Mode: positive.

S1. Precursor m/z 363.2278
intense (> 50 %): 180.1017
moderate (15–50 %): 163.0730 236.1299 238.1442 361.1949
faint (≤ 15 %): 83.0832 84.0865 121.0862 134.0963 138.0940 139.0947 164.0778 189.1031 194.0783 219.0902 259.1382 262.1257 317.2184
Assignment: Best ion formula, uncertain: C20H31N2O4+. RT = 3.7 min

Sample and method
Sample origin: Homo sapiens
Instrument: maXis
Study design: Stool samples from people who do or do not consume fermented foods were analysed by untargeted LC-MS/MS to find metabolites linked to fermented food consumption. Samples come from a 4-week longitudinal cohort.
Material: feces
Dataset: Danone fermentation study
